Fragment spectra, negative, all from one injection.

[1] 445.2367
205.155 <3>
277.217 <100> C18H29O2-
-> Ion formula C22H38O7P-; adduct and structure open. This ion alone may not settle the call. Elutes at 435 s. Collision energy 30.

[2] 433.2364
152.996 <100> C3H6O5P-
171.008 <3>
279.235 <3>
-> Likely the lipid LPA 18:2 (C21H39O7P, [M-H]-). Elutes at 436 s. Collision energy 30.

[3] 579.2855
125.024 <1> C6H5O3-
148.992 <1> C4H5O4S-
152.986 <1> C3H5O5S-
164.986 <3> C4H5O5S-
206.997 <1> C6H7O6S-
225.007 <11> C6H9O7S-
243.018 <1> C6H11O8S-
279.232 <1> C18H31O2-
299.045 <3> C9H15O9S-
579.286 <100> precursor
-> Likely the lipid SQMG 18:2 (C27H48O11S, [M-H]-). Elutes at 436 s. Collision energy 30.

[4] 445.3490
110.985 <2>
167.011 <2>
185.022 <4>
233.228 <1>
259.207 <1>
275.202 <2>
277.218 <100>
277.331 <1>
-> Likely multiply charged ion. This ion alone may not settle the call. The spectrum may be mixed. Elutes at 438 s. Collision energy 30.

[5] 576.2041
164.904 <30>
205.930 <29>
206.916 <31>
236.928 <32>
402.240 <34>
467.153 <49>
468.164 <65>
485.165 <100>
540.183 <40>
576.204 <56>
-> Precursor loses 2 H2O to 540.183. Formula: undetermined. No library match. Elutes at 439 s. Collision energy 30.

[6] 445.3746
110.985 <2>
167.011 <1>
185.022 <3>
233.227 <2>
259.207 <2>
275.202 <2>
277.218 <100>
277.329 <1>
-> Likely multiply charged ion. This ion alone may not settle the call. The spectrum may be mixed. Elutes at 439 s. Collision energy 30.

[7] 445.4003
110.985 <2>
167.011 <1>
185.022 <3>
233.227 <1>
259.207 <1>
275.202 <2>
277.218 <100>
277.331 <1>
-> Likely multiply charged ion. This ion alone may not settle the call. The spectrum may be mixed. Elutes at 440 s. Collision energy 30.

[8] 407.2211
152.996 <100> C3H6O5P-
153.136 <4>
171.006 <41> C3H8O6P-
239.202 <6> C15H27O2-
-> Likely the lipid LPA 16:1 (C19H37O7P, [M-H]-). Elutes at 442 s. Collision energy 30.

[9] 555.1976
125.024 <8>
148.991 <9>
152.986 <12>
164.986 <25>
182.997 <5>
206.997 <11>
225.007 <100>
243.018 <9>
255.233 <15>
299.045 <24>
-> Tentative formulas, best first: C21H36N2O13P- (100% of fragment height). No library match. The spectrum may be mixed. Elutes at 444 s. Collision energy 30.

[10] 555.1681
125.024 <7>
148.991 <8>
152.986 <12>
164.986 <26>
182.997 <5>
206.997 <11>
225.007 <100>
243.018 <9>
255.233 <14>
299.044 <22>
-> Tentative formulas, best first: C24H31N2O11S- (100% of fragment height). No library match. The spectrum may be mixed. Elutes at 444 s. Collision energy 30.

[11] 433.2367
150.979 <2>
152.996 <100> C3H6O5P-
153.062 <1>
153.073 <3>
171.006 <4>
265.217 <11> C17H29O2-
279.234 <3>
-> Likely the lipid LPA 18:2 (C21H39O7P, [M-H]-). Elutes at 446 s. Collision energy 30.

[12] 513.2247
110.984 <2>
185.022 <2>
275.206 <2>
277.218 <100> C18H29O2-
277.306 <2>
277.329 <3>
412.257 <1>
445.235 <2>
-> C23H39NaO9P-; most likely C22H39O7P as [M-H+HCOONa]-. No structure assigned. This ion alone may not settle the call. Elutes at 447 s. Collision energy 30.

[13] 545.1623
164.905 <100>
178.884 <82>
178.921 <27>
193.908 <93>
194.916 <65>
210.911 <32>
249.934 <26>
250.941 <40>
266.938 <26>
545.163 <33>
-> Formula: undetermined. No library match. Elutes at 447 s. Collision energy 30.

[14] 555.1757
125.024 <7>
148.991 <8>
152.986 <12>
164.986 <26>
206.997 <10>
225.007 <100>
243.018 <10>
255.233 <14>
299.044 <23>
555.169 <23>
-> Tentative formulas, best first: C22H35O14S- (100% of fragment height). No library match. The spectrum may be mixed. Elutes at 447 s. Collision energy 30.

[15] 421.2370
253.218 <100> C16H29O2-
253.304 <2>
253.318 <2>
253.755 <1>
-> C20H38O7P-; most likely C20H39O7P as [M-H]-. No structure assigned. A better scan would help confirm this. Elutes at 449 s. Collision energy 30.
Chance of each structure for C20H39O7P [M-H]-: CCCCCCC=CCCCCCCCC(=O)OCC(O)COP(=O)(O)OC (in silico) (16%); CCCCCCC=CCCCCCCCC(=O)OC(CO)COP(=O)(O)OC (in silico) (3%); not listed (81%)

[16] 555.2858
125.024 <1> C6H5O3-
148.991 <1> C4H5O4S-
152.986 <2> C3H5O5S-
164.986 <4> C4H5O5S-
206.997 <2> C6H7O6S-
225.007 <17> C6H9O7S-
243.018 <2> C6H11O8S-
255.233 <2> C16H31O2-
299.044 <4> C9H15O9S-
555.286 <100> precursor
-> Tentatively CCCCCCCCCCCCCCCC(=O)OC(CO)COC1OC(CS(=O)(=O)O)C(O)C(O)C1O or a related isomer (C25H48O11S, [M-H]-). Class: Glycerolipids. Elutes at 449 s. Collision energy 30.

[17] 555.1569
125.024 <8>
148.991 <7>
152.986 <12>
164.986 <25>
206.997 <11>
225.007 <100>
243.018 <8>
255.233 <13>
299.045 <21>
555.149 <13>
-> Tentative formulas, best first: C22H35O12S2- (100% of fragment height). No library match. The spectrum may be mixed. Elutes at 449 s. Collision energy 30.

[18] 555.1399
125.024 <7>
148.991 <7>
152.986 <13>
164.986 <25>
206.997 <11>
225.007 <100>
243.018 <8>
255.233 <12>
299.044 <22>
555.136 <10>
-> Tentative formulas, best first: C21H31O15S- (100% of fragment height). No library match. The spectrum may be mixed. Elutes at 450 s. Collision energy 30.

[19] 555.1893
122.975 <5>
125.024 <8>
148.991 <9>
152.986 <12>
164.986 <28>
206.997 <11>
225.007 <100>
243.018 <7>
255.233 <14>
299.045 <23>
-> Tentative formulas, best first: C26H35O11S- (100% of fragment height). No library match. The spectrum may be mixed. Elutes at 451 s. Collision energy 30.

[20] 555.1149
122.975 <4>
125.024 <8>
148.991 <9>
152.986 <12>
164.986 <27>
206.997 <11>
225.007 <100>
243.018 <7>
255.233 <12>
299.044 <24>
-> Tentative formulas, best first: C14H29N4O15P2- (100% of fragment height). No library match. The spectrum may be mixed. Elutes at 451 s. Collision energy 30.

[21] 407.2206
152.962 <6>
152.995 <100> C3H6O5P-
153.293 <4>
171.007 <25> C3H8O6P-
-> Tentatively the lipid LPA 16:1 (C19H37O7P, [M-H]-). Elutes at 452 s. Collision energy 30.

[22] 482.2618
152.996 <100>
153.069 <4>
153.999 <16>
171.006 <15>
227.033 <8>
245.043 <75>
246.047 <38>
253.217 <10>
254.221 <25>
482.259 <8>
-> Likely the lipid LPG 16:1 (C22H43O9P, [M-H]-). What was isolated is the M+1 isotope of that ion. Elutes at 456 s. Collision energy 30.

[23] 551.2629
152.997 <8>
227.033 <3>
245.043 <3>
255.233 <100> C16H31O2-
401.427 <1>
483.275 <11>
-> Likely the lipid LPG 16:0 (C22H45O9P, [M-H+HCOONa]-). This ion alone may not settle the call. Elutes at 458 s. Collision energy 30.

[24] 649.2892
225.008 <4>
581.302 <100> C27H49O11S- loss of CHNaO2
581.451 <4>
582.176 <2>
582.931 <2>
-> Tentatively the lipid SQMG 18:1 (C27H50O11S, [M-H+HCOONa]-). This ion alone may not settle the call. Elutes at 460 s. Collision energy 30.

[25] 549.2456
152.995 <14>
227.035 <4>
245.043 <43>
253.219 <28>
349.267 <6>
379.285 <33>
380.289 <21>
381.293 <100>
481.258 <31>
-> Ion formula probably C23H41F3O9P-. This ion alone may not settle the call. The spectrum may be mixed. Elutes at 462 s. Collision energy 30.

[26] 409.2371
152.996 <100> C3H6O5P-
241.217 <27> C15H29O2-
-> Tentatively the lipid LPA 16:0 (C19H39O7P, [M-H]-). A better scan would help confirm this. Elutes at 463 s. Collision energy 30.

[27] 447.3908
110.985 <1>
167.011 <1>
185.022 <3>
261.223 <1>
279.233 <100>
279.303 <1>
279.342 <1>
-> Likely multiply charged ion. This ion alone may not settle the call. The spectrum may be mixed. Elutes at 466 s. Collision energy 30.

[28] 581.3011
125.024 <1> C6H5O3-
152.986 <1> C3H5O5S-
164.986 <3> C4H5O5S-
206.997 <1> C6H7O6S-
225.008 <11> C6H9O7S-
243.017 <1> C6H11O8S-
281.249 <1> C18H33O2-
299.044 <3> C9H15O9S-
581.301 <100> precursor
-> Tentatively the lipid SQMG 18:1 (C27H50O11S, [M-H]-). Elutes at 467 s. Collision energy 30.

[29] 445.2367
167.011 <9> C4H8O5P-
185.023 <4> C4H10O6P-
277.217 <100> C18H29O2-
-> C22H38O7P-; most likely C22H39O7P as [M-H]-. No structure assigned. The spectrum may be mixed. Elutes at 467 s. Collision energy 30.
Chance of each structure for C22H39O7P [M-H]-: CCC=CCC=CCC=CCCCCCCCC(=O)OCC(O)COP(=O)(O)OC (in silico) (13%); CCC=CCC=CCC=CCCCCCCCC(=O)OC(CO)COP(=O)(O)OC (in silico) (4%); not listed (83%)

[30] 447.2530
110.985 <1>
167.011 <2>
185.022 <3>
261.223 <1>
279.234 <100> C18H31O2-
279.282 <1>
279.303 <3>
279.323 <2>
279.342 <2>
-> Tentatively CCCCCC=CCC=CCCCCCCCC(=O)OCC(O)COP(=O)(O)OC or a related isomer (C22H41O7P, [M-H]-). Elutes at 472 s. Collision energy 30.
Chance of each structure for C22H41O7P [M-H]-: CCCCCC=CCC=CCCCCCCCC(=O)OCC(O)COP(=O)(O)OC (56%); CCCCCC=CCC=CCCCCCCCC(=O)OC(CO)COP(=O)(O)OC (in silico) (6%); not listed (38%)

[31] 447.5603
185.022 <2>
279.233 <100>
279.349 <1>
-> Likely multiply charged ion. This ion alone may not settle the call. The spectrum may be mixed. Elutes at 473 s. Collision energy 30.

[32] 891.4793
185.023 <39> C4H10O6P-
253.218 <19> C16H29O2-
279.233 <55> C18H31O2-
421.236 <57>
447.252 <100>
447.701 <2>
448.042 <3>
655.267 <4>
891.479 <82> precursor
-> C44H77O14P2-; most likely C22H39O7P as [2M-H]-. No structure assigned. This ion alone may not settle the call. Elutes at 474 s. Collision energy 30.

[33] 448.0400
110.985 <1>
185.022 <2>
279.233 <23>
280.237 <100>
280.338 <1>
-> Likely multiply charged ion. This ion alone may not settle the call. The spectrum may be mixed. Elutes at 474 s. Collision energy 30.

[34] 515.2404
167.013 <1>
185.023 <3>
191.055 <1>
279.233 <100> C18H31O2-
279.323 <3>
447.251 <2>
-> C23H41NaO9P-; most likely C22H41O7P as [M-H+HCOONa]-. No structure assigned. This ion alone may not settle the call. Elutes at 474 s. Collision energy 30.

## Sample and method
Species: Ipomoea batatas
Instrument: Shimadzu LCMS-9030
Strain: Jane
Material: leaves
Method: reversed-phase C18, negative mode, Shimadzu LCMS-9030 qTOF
Extract: 80% methanol
Sample: sample source: leaves Biological Replication; chromatography: Reversed phase; Shim pack Velox C18 (100 x 2.1 mm, 2.7 um)
Study: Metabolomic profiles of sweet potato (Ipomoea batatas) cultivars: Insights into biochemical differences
